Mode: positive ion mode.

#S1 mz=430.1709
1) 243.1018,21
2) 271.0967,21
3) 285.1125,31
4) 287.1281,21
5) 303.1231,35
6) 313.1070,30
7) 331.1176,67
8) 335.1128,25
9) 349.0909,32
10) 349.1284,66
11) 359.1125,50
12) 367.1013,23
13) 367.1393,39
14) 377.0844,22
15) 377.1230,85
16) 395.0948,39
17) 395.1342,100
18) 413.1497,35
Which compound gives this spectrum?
Ion C19H28NO10+, likely [M+NH4]+ of C19H24O10; structure open. Retention time: 3.3 min.

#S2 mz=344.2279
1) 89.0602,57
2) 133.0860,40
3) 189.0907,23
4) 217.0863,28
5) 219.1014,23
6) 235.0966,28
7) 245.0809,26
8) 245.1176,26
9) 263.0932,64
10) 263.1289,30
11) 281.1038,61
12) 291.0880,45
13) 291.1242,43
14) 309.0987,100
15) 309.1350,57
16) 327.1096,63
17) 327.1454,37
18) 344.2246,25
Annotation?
Ion formula C14H34NO8+; adduct and structure open. A better scan would help confirm this. Some main peaks are unassigned, so the spectrum may be mixed. Retention time: 3.3 min.

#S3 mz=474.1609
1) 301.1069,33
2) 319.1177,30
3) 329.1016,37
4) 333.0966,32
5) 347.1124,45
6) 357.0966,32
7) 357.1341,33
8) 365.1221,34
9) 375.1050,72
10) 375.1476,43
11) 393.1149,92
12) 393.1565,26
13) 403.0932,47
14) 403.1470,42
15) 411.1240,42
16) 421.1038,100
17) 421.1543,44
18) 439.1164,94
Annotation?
Ion C20H28NO12+, likely [M+NH4]+ of C20H24O12; structure open. Retention time: 3.4 min.

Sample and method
Source given for the study: environmental samples
Instrument: Q Exactive
Preparation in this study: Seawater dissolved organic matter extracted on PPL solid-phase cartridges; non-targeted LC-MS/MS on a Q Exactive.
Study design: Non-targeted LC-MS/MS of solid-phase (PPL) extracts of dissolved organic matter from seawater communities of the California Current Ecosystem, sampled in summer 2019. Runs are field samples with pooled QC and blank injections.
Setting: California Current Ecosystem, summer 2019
Extract: PPL solid-phase extraction
Material: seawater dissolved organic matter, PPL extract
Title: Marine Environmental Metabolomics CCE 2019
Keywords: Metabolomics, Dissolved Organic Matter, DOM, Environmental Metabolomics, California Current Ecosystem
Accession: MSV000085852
